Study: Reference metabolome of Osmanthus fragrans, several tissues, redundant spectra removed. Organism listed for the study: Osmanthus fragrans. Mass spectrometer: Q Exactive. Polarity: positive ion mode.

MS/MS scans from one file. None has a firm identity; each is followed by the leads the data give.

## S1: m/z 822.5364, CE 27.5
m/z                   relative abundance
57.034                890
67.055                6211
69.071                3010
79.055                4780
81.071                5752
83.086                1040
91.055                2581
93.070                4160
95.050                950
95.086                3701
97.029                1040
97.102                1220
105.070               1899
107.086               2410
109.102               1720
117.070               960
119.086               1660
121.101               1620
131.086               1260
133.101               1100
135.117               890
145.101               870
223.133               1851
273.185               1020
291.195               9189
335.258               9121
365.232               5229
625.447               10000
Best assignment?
Likely formula C45H72O12 ([M+NH4]+, ion C45H76NO12+). Estimated probability 0.74.
Peaks: m/z 625.447 C39H61O6+ | m/z 365.232 C21H33O5+ | m/z 335.258 C21H35O3+ | m/z 291.195 C18H27O3+ | m/z 273.185 C18H25O2+ | m/z 223.133 C13H19O3+ | m/z 145.101 C11H13+ | m/z 135.117 C10H15+ | m/z 133.101 C10H13+ | m/z 131.086 C10H11+ | m/z 121.101 C9H13+ | m/z 119.086 C9H11+ | m/z 117.070 C9H9+ | m/z 109.102 C8H13+ | m/z 107.086 C8H11+ | m/z 105.070 C8H9+ | m/z 97.102 C7H13+ | m/z 97.029 C5H5O2+ | m/z 95.086 C7H11+ | m/z 95.050 C6H7O+ | m/z 93.070 C7H9+ | m/z 91.055 C7H7+ | m/z 83.086 C6H11+ | m/z 81.071 C6H9+ | m/z 79.055 C6H7+ | m/z 69.071 C5H9+ | m/z 67.055 C5H7+ | m/z 57.034 C3H5O+

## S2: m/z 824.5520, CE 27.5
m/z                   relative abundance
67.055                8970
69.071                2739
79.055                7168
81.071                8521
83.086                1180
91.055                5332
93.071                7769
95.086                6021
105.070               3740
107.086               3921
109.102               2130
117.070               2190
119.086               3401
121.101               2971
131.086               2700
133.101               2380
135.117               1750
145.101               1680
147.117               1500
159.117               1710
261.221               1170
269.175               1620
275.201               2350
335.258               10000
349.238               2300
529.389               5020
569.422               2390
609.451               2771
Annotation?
Small ions: 159.117 C12H15+, 147.117 C11H15+, 145.101 C11H13+, 135.117 C10H15+, 133.101 C10H13+, 131.086 C10H11+, 121.101 C9H13+, 119.086 C9H11+, 117.070 C9H9+, 109.102 C8H13+, 107.086 C8H11+, 105.070 C8H9+, 95.086 C7H11+, 93.071 C7H9+, 91.055 C7H7+, 81.071 C6H9+, 79.055 C6H7+.

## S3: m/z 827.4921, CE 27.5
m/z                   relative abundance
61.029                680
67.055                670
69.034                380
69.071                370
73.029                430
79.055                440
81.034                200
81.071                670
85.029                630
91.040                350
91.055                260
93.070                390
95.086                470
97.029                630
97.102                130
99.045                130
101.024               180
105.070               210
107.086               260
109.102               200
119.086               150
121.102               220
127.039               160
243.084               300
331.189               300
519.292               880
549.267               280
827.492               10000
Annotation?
Likely formula C45H72O12 ([M+Na]+, ion C45H72NaO12+). Estimated probability 0.78.
Peaks: m/z 827.492 C45H72NaO12+ precursor | m/z 549.267 C27H42NaO10+ | m/z 519.292 C27H44NaO8+ | m/z 331.189 C18H28NaO4+ | m/z 243.084 C9H16NaO6+ | m/z 127.039 C6H7O3+ | m/z 121.102 C9H13+ | m/z 119.086 C9H11+ | m/z 109.102 C8H13+ | m/z 107.086 C8H11+ | m/z 105.070 C8H9+ | m/z 101.024 C4H5O3+ | m/z 99.045 C5H7O2+ | m/z 97.102 C7H13+ | m/z 97.029 C5H5O2+ | m/z 95.086 C7H11+ | m/z 93.070 C7H9+ | m/z 91.055 C7H7+ | m/z 91.040 C3H7O3+ | m/z 85.029 C4H5O2+ | m/z 81.071 C6H9+ | m/z 81.034 C5H5O+ | m/z 79.055 C6H7+ | m/z 73.029 C3H5O2+ | m/z 69.071 C5H9+ | m/z 69.034 C4H5O+ | m/z 67.055 C5H7+ | m/z 61.029 C2H5O2+

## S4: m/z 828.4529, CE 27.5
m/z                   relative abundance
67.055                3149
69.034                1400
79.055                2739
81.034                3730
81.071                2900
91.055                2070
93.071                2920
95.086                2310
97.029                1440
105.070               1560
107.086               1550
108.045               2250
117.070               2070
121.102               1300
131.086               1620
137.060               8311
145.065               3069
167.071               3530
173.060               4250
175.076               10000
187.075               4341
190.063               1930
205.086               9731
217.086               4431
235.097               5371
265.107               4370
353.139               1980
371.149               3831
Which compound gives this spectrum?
Small ions: 131.086 C10H11+, 121.102 C9H13+, 117.070 C9H9+, 108.045 C6H6NO+, 107.086 C8H11+, 105.070 C8H9+, 97.029 C5H5O2+, 95.086 C7H11+, 93.071 C7H9+, 91.055 C7H7+, 81.071 C6H9+, 81.034 C5H5O+.

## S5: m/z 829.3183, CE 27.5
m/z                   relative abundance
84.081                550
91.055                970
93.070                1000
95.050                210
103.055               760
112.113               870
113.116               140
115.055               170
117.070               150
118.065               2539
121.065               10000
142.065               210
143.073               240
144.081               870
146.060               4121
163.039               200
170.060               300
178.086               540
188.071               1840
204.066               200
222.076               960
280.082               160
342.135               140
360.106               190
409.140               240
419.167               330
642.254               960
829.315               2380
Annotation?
Small ions: 144.081 C10H10N+, 121.065 C8H9O+, 118.065 C8H8N+, 112.113 C7H14N+, 103.055 C8H7+, 93.070 C7H9+, 91.055 C7H7+, 84.081 C5H10N+.

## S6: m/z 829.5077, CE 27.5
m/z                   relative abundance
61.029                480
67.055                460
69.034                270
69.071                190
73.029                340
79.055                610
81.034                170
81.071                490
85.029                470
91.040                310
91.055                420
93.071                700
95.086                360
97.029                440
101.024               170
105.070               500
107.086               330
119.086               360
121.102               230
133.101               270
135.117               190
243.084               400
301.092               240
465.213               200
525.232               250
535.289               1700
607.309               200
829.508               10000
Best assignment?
Small ions: 135.117 C10H15+, 133.101 C10H13+, 121.102 C9H13+, 119.086 C9H11+, 107.086 C8H11+, 105.070 C8H9+, 101.024 C4H5O3+, 97.029 C5H5O2+, 95.086 C7H11+, 93.071 C7H9+, 91.055 C7H7+, 91.040 C3H7O3+, 85.029 C4H5O2+, 81.034 C5H5O+.

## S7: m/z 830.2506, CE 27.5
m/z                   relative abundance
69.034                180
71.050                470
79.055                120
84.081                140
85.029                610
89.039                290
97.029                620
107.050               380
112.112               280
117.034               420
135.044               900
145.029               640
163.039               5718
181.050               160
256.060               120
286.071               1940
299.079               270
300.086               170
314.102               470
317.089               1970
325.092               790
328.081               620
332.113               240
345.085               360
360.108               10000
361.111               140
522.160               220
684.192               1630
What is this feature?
Tentative composition C39H44NO19+. Estimated probability 0.89.
Peaks: m/z 360.108 C18H18NO7+ | m/z 328.081 C17H14NO6+ | m/z 325.092 C15H17O8+ | m/z 317.089 C16H15NO6+• | m/z 314.102 C17H16NO5+ | m/z 286.071 C15H12NO5+ | m/z 163.039 C9H7O3+ | m/z 145.029 C9H5O2+ | m/z 135.044 C8H7O2+ | m/z 117.034 C8H5O+ | m/z 97.029 C5H5O2+ | m/z 85.029 C4H5O2+ | m/z 71.050 C4H7O+

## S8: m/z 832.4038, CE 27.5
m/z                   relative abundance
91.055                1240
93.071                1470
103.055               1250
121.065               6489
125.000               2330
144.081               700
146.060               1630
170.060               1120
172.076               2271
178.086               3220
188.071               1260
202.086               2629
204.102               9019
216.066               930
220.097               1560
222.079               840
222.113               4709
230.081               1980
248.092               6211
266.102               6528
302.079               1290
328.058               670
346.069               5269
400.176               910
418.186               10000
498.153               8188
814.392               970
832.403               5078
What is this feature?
Small ions: 144.081 C10H10N+, 121.065 C8H9O+, 103.055 C8H7+, 93.071 C7H9+, 91.055 C7H7+.

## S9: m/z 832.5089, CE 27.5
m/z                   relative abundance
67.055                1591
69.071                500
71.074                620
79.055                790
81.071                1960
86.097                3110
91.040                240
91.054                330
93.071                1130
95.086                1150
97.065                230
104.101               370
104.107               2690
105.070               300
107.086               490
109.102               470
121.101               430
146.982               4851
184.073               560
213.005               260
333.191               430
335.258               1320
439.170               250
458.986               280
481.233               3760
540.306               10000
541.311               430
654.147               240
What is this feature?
Small ions: 104.107 C5H14NO+, 95.086 C7H11+, 93.071 C7H9+, 86.097 C5H12N+, 81.071 C6H9+, 79.055 C6H7+.

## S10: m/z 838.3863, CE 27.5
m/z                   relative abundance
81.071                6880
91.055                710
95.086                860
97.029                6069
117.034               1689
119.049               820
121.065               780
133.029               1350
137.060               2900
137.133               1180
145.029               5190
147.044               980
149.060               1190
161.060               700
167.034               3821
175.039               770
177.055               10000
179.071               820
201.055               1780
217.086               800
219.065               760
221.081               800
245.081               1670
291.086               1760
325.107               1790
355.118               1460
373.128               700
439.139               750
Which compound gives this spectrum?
Small ions: 137.133 C10H17+, 121.065 C8H9O+, 97.029 C5H5O2+, 95.086 C7H11+, 91.055 C7H7+, 81.071 C6H9+.

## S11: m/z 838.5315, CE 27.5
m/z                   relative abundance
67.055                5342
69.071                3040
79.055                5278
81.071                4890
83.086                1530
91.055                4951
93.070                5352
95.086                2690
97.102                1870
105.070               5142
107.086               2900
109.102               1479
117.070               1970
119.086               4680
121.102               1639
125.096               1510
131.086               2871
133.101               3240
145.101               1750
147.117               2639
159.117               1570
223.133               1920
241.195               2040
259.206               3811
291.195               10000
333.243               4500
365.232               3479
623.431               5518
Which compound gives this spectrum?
Tentative composition C45H76NO13+. Estimated probability 0.56.
Peaks: m/z 365.232 C21H33O5+ | m/z 333.243 C21H33O3+ | m/z 291.195 C18H27O3+ | m/z 259.206 C18H27O+ | m/z 241.195 C18H25+ | m/z 223.133 C13H19O3+ | m/z 159.117 C12H15+ | m/z 147.117 C11H15+ | m/z 145.101 C11H13+ | m/z 133.101 C10H13+ | m/z 131.086 C10H11+ | m/z 125.096 C8H13O+ | m/z 121.102 C9H13+ | m/z 119.086 C9H11+ | m/z 117.070 C9H9+ | m/z 109.102 C8H13+ | m/z 107.086 C8H11+ | m/z 105.070 C8H9+ | m/z 97.102 C7H13+ | m/z 95.086 C7H11+ | m/z 93.070 C7H9+ | m/z 91.055 C7H7+ | m/z 83.086 C6H11+ | m/z 81.071 C6H9+ | m/z 79.055 C6H7+ | m/z 69.071 C5H9+ | m/z 67.055 C5H7+

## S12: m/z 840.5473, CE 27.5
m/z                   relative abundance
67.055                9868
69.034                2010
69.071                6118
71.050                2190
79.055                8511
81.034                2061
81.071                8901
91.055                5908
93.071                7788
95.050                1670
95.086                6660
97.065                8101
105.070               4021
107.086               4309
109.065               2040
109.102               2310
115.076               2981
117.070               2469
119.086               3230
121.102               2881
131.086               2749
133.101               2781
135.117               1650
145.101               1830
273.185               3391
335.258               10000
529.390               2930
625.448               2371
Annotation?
Small ions: 145.101 C11H13+, 135.117 C10H15+, 133.101 C10H13+, 131.086 C10H11+, 121.102 C9H13+, 119.086 C9H11+, 117.070 C9H9+, 115.076 C6H11O2+, 109.102 C8H13+, 109.065 C7H9O+, 107.086 C8H11+, 105.070 C8H9+, 97.065 C6H9O+, 95.086 C7H11+, 95.050 C6H7O+, 93.071 C7H9+, 91.055 C7H7+.

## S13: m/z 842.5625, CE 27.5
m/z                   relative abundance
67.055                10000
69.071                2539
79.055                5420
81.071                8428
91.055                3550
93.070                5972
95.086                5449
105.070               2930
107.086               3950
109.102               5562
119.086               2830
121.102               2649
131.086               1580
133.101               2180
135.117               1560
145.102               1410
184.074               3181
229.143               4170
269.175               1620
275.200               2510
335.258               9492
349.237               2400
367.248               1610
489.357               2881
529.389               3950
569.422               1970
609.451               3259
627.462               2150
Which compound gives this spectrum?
Small ions: 145.102 C11H13+, 135.117 C10H15+, 133.101 C10H13+, 131.086 C10H11+, 121.102 C9H13+, 119.086 C9H11+, 109.102 C8H13+, 107.086 C8H11+, 105.070 C8H9+, 95.086 C7H11+, 93.070 C7H9+, 91.055 C7H7+, 81.071 C6H9+, 79.055 C6H7+.

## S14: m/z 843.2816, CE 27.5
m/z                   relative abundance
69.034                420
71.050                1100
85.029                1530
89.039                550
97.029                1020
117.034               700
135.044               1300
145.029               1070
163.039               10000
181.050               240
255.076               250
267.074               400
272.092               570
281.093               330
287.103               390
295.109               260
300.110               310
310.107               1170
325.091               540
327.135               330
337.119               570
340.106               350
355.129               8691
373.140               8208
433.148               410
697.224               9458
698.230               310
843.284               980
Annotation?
Mass differences fit C6H10O4 to 697.224. Small ions: 97.029 C5H5O2+, 89.039 C7H5+, 85.029 C4H5O2+.

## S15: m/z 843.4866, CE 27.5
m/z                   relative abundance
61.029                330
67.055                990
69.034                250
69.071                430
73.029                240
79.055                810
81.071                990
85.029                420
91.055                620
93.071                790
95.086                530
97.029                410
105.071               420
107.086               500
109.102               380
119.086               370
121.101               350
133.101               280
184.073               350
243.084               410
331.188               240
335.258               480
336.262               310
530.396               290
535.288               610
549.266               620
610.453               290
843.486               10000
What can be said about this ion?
Small ions: 133.101 C10H13+, 121.101 C9H13+, 119.086 C9H11+, 109.102 C8H13+, 107.086 C8H11+, 105.071 C8H9+, 97.029 C5H5O2+, 95.086 C7H11+, 93.071 C7H9+, 91.055 C7H7+, 85.029 C4H5O2+, 81.071 C6H9+.
